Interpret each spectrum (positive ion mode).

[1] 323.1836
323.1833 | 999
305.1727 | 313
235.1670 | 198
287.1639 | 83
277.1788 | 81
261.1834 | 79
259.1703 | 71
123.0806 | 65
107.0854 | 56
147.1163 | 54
Neutral losses: H2O to 305.1727, CH2O2 to 277.1788. Small ions: 123.0806 C8H11O+, 107.0854 C8H11+. Candidate ion formulas, none certain: C16H28NaO5+ 0.18. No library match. RT = 8.1 min

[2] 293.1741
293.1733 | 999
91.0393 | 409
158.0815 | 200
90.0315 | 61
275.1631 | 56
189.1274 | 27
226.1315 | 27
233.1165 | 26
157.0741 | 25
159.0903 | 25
Composition C17H25O4+; not identified further. This scan alone may not settle the call. RT = 8.1 min.
Annotated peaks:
- 91.0393 C3H7O3+
- 189.1274 C13H17O+
- 233.1165 C14H17O3+ (loss of C3H8O)
- 293.1733 C17H25O4+ precursor

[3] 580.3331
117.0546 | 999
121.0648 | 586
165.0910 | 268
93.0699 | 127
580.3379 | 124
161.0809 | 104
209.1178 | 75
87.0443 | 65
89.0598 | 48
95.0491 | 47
[M+NH4]+ of C27H46O12; best candidate, uncertain: COC(=O)COCCOCCOCCOCCOCCOCCOCCOCCOCCOc1ccccc1. Class: Phenol ethers. RT = 8.1 min.
Candidates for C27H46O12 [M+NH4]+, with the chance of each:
- COC(=O)COCCOCCOCCOCCOCCOCCOCCOCCOCCOc1ccccc1, p=0.56
- O=C(O)CCOCCOCCOCCOCCOCCOCCOCCOCCOCCOc1ccccc1, p=0.06
- not listed, p=0.38
Annotated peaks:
- 87.0443 C4H7O2+
- 89.0598 C4H9O2+
- 93.0699 C7H9+
- 95.0491 C6H7O+
- 117.0546 C5H9O3+
- 121.0648 C8H9O+
- 161.0809 C7H13O4+
- 165.0910 C10H13O2+
- 209.1178 C12H17O3+
- 580.3379 C27H50NO12+ precursor

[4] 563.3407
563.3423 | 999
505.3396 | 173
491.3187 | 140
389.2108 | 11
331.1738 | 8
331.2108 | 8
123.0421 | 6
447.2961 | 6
Composition C26H52NaO11+; not identified further. Another ion of the same compound would help confirm this. RT = 8.1 min

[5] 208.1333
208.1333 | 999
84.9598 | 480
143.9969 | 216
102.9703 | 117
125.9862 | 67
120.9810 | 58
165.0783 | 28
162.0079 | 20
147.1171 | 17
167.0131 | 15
Tentative composition C12H18NO2+. The call may need more than this one scan. RT = 8.2 min

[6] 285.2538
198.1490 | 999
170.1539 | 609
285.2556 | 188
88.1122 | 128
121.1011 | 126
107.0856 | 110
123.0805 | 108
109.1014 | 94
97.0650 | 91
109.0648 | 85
Ion C16H33N2O2+, likely [M+H]+ of C16H32N2O2; structure open. This scan alone may not settle the call. RT = 8.2 min.
Annotated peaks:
- 88.1122 C5H14N+
- 97.0650 C6H9O+
- 107.0856 C8H11+
- 109.0648 C7H9O+
- 109.1014 C8H13+
- 121.1011 C9H13+
- 123.0805 C8H11O+
- 170.1539 C10H20NO+
- 198.1490 C11H20NO2+ (loss of C5H13N)
- 285.2556 C16H33N2O2+ precursor

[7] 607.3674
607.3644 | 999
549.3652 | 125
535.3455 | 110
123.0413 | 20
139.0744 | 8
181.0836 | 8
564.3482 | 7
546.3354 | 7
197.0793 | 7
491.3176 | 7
Ion C28H56NaO12+, likely [M+Na]+ of C28H56O12; structure open. Another ion of the same compound would help confirm this. RT = 8.2 min.
Annotated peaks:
- 123.0413 C5H8NaO2+
- 181.0836 C8H14NaO3+
- 197.0793 C8H14NaO4+
- 535.3455 C25H52NaO10+ (loss of C3H4O2)
- 549.3652 C28H53O10+ (loss of H3NaO2)
- 607.3644 C28H56NaO12+ precursor

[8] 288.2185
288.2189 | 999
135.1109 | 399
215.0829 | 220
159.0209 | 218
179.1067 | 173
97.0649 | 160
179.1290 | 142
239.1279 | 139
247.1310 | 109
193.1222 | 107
Small ions: 97.0649 C6H9O+. No formula scored well. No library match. RT = 8.2 min

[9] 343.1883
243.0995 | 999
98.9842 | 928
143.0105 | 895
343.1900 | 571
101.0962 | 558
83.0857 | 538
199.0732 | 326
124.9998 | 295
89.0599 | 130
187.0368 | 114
[M+H]+ of C14H31O7P; best candidate, uncertain: bis(2-butoxyethyl) 2-hydroxyethyl phosphate, CCCCOCCOP(=O)(OCCO)OCCOCCCC. Class: Organic phosphoric acids and derivatives. RT = 8.2 min.
Candidates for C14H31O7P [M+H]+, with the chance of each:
- bis(2-butoxyethyl) 2-hydroxyethyl phosphate, CCCCOCCOP(=O)(OCCO)OCCOCCCC, p=0.61
- CCCCOCCOCCOP(=O)(O)OCCOCCCC (in silico), p=0.05
- not listed, p=0.34
Annotated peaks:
- 83.0857 C6H11+
- 89.0599 C4H9O2+
- 98.9842 H4O4P+
- 101.0962 C6H13O+
- 124.9998 C2H6O4P+
- 143.0105 C2H8O5P+
- 187.0368 C4H12O6P+
- 199.0732 C6H16O5P+
- 243.0995 C8H20O6P+
- 343.1900 C14H32O7P+ precursor

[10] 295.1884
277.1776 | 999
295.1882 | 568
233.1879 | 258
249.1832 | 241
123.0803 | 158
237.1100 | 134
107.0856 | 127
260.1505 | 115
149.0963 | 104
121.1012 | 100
Neutral losses: H2O to 277.1776, H2O + NH3 to 260.1505, CH2O2 to 249.1832. Small ions: 123.0803 C8H11O+, 121.1012 C9H13+. Candidate ion formulas, none certain: C15H28NaO4+ 0.21. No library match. RT = 8.3 min

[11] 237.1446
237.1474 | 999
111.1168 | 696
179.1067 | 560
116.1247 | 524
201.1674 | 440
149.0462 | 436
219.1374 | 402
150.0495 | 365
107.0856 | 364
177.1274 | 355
Neutral losses: HCl to 201.1674. Small ions: 149.0462 C6H5N4O+, 111.1168 C8H15+. No formula scored well. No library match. RT = 8.3 min

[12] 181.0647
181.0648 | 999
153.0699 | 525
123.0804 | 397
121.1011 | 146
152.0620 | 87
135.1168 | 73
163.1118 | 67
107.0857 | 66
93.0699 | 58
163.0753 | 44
Tentative composition C13H9O+. RT = 8.3 min

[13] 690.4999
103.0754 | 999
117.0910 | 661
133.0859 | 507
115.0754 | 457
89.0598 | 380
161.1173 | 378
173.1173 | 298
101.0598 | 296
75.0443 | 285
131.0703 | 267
Ion C33H72NO13+, likely [M+NH4]+ of C33H68O13; structure open. RT = 8.3 min.
Annotated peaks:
- 75.0443 C3H7O2+
- 89.0598 C4H9O2+
- 101.0598 C5H9O2+
- 103.0754 C5H11O2+
- 115.0754 C6H11O2+
- 117.0910 C6H13O2+
- 131.0703 C6H11O3+
- 133.0859 C6H13O3+
- 161.1173 C8H17O3+
- 173.1173 C9H17O3+

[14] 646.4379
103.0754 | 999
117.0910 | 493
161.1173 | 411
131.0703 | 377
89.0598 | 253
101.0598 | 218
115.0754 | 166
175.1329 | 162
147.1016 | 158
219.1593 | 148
Tentative composition C30H64NO13+. RT = 8.4 min.
Annotated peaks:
- 89.0598 C4H9O2+
- 101.0598 C5H9O2+
- 103.0754 C5H11O2+
- 115.0754 C6H11O2+
- 117.0910 C6H13O2+
- 131.0703 C6H11O3+
- 147.1016 C7H15O3+
- 161.1173 C8H17O3+
- 175.1329 C9H19O3+
- 219.1593 C11H23O4+

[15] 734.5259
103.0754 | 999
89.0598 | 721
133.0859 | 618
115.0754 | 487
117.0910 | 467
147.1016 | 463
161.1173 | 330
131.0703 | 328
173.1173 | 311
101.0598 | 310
Tentative composition C35H76NO14+. RT = 8.4 min.
Annotated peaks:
- 89.0598 C4H9O2+
- 101.0598 C5H9O2+
- 103.0754 C5H11O2+
- 115.0754 C6H11O2+
- 117.0910 C6H13O2+
- 131.0703 C6H11O3+
- 133.0859 C6H13O3+
- 147.1016 C7H15O3+
- 161.1173 C8H17O3+
- 173.1173 C9H17O3+

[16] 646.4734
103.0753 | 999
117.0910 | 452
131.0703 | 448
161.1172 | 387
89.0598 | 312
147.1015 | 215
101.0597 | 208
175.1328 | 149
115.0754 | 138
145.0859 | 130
Ion C31H68NO12+, likely [M+NH4]+ of C31H64O12; structure open. RT = 8.4 min.
Annotated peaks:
- 89.0598 C4H9O2+
- 101.0597 C5H9O2+
- 103.0753 C5H11O2+
- 115.0754 C6H11O2+
- 117.0910 C6H13O2+
- 131.0703 C6H11O3+
- 145.0859 C7H13O3+
- 147.1015 C7H15O3+
- 161.1172 C8H17O3+
- 175.1328 C9H19O3+

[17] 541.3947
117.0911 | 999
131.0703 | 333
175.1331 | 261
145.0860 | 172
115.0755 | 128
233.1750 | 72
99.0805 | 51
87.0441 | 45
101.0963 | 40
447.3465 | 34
[M+H]+ of C27H56O10; best candidate, uncertain: PPG (9), CC(O)COC(C)COC(C)COC(C)COC(C)COC(C)COC(C)COC(C)COC(C)CO. Class: Organooxygen compounds. RT = 8.5 min.
Candidates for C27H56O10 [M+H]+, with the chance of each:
- PPG (9), CC(O)COC(C)COC(C)COC(C)COC(C)COC(C)COC(C)COC(C)COC(C)CO, p=0.65
- not listed, p=0.35
Annotated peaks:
- 87.0441 C4H7O2+
- 99.0805 C6H11O+
- 115.0755 C6H11O2+
- 117.0911 C6H13O2+
- 131.0703 C6H11O3+
- 145.0860 C7H13O3+
- 175.1331 C9H19O3+
- 233.1750 C12H25O4+

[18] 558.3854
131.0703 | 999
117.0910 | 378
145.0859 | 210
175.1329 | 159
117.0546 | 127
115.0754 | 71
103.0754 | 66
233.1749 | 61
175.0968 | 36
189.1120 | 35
Tentative composition C26H56NO11+. RT = 8.6 min.
Annotated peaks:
- 103.0754 C5H11O2+
- 115.0754 C6H11O2+
- 117.0546 C5H9O3+
- 117.0910 C6H13O2+
- 131.0703 C6H11O3+
- 145.0859 C7H13O3+
- 175.1329 C9H19O3+
- 233.1749 C12H25O4+

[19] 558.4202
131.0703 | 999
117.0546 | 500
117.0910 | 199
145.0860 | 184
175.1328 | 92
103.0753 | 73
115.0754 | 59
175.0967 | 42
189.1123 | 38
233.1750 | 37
[M+NH4]+ of C27H56O10; a weak lead is PPG (9), CC(O)COC(C)COC(C)COC(C)COC(C)COC(C)COC(C)COC(C)COC(C)CO or something close to it. RT = 8.6 min.
Candidates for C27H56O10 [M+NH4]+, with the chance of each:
- PPG (9), CC(O)COC(C)COC(C)COC(C)COC(C)COC(C)COC(C)COC(C)COC(C)CO, p=0.47
- not listed, p=0.53
Annotated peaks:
- 103.0753 C5H11O2+
- 115.0754 C6H11O2+
- 117.0546 C5H9O3+
- 117.0910 C6H13O2+
- 131.0703 C6H11O3+
- 145.0860 C7H13O3+
- 175.0967 C8H15O4+
- 175.1328 C9H19O3+

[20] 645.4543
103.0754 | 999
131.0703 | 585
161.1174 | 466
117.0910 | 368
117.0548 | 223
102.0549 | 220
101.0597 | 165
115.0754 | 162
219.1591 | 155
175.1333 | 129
Small ions: 161.1174 C8H17O3+, 131.0703 C6H11O3+, 117.0910 C6H13O2+, 117.0548 C5H9O3+, 115.0754 C6H11O2+, 103.0754 C5H11O2+, 102.0549 C4H8NO2+, 101.0597 C5H9O2+. No formula scored well. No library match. RT = 8.6 min

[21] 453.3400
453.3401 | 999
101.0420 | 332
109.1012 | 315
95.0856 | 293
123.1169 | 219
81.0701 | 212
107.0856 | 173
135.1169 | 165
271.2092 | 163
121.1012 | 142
Candidate ion formulas, none certain: C27H49O3S+ 0.75. If C27H49O3S+: assigned ions: 271.2092 C16H31OS+, 135.1169 C10H15+, 123.1169 C9H15+, 121.1012 C9H13+, 109.1012 C8H13+, 107.0856 C8H11+, 101.0420 C5H9S+, 95.0856 C7H11+, 81.0701 C6H9+. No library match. RT = 8.7 min

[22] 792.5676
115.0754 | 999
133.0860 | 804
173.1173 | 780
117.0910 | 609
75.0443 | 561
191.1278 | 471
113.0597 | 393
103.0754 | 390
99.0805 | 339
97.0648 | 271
Tentative composition C38H82NO15+. RT = 8.7 min.
Annotated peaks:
- 75.0443 C3H7O2+
- 97.0648 C6H9O+
- 99.0805 C6H11O+
- 103.0754 C5H11O2+
- 113.0597 C6H9O2+
- 115.0754 C6H11O2+
- 117.0910 C6H13O2+
- 133.0860 C6H13O3+
- 173.1173 C9H17O3+
- 191.1278 C9H19O4+

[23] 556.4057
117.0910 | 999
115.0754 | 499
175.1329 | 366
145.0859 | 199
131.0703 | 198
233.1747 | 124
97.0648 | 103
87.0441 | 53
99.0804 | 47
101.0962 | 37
Ion C27H58NO10+, likely [M+NH4]+ of C27H54O10; structure open. This scan alone may not settle the call. RT = 8.7 min.
Annotated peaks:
- 87.0441 C4H7O2+
- 97.0648 C6H9O+
- 99.0804 C6H11O+
- 115.0754 C6H11O2+
- 117.0910 C6H13O2+
- 131.0703 C6H11O3+
- 145.0859 C7H13O3+
- 175.1329 C9H19O3+
- 233.1747 C12H25O4+

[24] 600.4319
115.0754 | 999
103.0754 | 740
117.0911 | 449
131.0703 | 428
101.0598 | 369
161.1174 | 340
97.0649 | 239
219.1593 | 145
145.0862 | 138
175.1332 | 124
Tentative composition C29H62NO11+. RT = 8.8 min.
Annotated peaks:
- 97.0649 C6H9O+
- 101.0598 C5H9O2+
- 103.0754 C5H11O2+
- 115.0754 C6H11O2+
- 117.0911 C6H13O2+
- 131.0703 C6H11O3+
- 145.0862 C7H13O3+
- 161.1174 C8H17O3+
- 175.1332 C9H19O3+
- 219.1593 C11H23O4+

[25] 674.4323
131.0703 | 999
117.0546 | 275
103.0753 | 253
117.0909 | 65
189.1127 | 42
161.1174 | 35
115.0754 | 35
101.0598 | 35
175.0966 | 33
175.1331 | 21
Candidate ion formulas, none certain: C31H64NO14+ 0.52. The first would be C31H60O14 as [M+NH4]+. If C31H64NO14+: main product ions: 189.1127 C9H17O4+, 131.0703 C6H11O3+, 117.0909 C6H13O2+, 117.0546 C5H9O3+, 103.0753 C5H11O2+. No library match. RT = 8.8 min

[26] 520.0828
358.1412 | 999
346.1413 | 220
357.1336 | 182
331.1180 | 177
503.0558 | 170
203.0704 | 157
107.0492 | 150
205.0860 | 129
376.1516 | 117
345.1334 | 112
Neutral losses: NH3 to 503.0558. Small ions: 107.0492 C7H7O+. No formula scored well. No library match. RT = 8.9 min

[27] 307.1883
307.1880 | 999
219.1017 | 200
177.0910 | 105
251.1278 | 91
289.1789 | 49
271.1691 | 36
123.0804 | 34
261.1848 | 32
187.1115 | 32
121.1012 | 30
Tentative composition C16H28NaO4+. The call may need more than this one scan. RT = 8.9 min

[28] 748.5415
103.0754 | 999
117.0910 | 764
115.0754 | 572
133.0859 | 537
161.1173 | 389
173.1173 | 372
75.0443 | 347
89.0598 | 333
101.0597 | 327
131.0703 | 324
Ion C36H78NO14+, likely [M+NH4]+ of C36H74O14; structure open. RT = 8.9 min.
Annotated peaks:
- 75.0443 C3H7O2+
- 89.0598 C4H9O2+
- 101.0597 C5H9O2+
- 103.0754 C5H11O2+
- 115.0754 C6H11O2+
- 117.0910 C6H13O2+
- 131.0703 C6H11O3+
- 133.0859 C6H13O3+
- 161.1173 C8H17O3+
- 173.1173 C9H17O3+

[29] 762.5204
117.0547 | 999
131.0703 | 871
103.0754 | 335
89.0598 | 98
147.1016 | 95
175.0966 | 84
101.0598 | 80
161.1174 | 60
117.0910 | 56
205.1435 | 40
Ion C36H76NO15+, likely [M+NH4]+ of C36H72O15; structure open. Class: Carboxylic acids and derivatives. RT = 9.0 min.
Annotated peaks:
- 89.0598 C4H9O2+
- 101.0598 C5H9O2+
- 103.0754 C5H11O2+
- 117.0547 C5H9O3+
- 117.0910 C6H13O2+
- 131.0703 C6H11O3+
- 147.1016 C7H15O3+
- 161.1174 C8H17O3+
- 175.0966 C8H15O4+
- 205.1435 C10H21O4+

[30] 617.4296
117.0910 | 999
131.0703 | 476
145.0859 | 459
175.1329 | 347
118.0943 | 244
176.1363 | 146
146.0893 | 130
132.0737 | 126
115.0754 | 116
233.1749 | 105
Ion C29H62NO12+, likely [M+NH4]+ of C29H58O12; structure open. What was isolated is the M+1 isotope of that ion. RT = 9.1 min

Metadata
Source given for the study: environmental samples
MS platform: Q Exactive
Preparation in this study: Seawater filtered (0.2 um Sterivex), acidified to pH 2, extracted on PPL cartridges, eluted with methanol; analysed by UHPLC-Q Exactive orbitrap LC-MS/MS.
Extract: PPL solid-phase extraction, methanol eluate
Setting: dark incubation experiment
Material: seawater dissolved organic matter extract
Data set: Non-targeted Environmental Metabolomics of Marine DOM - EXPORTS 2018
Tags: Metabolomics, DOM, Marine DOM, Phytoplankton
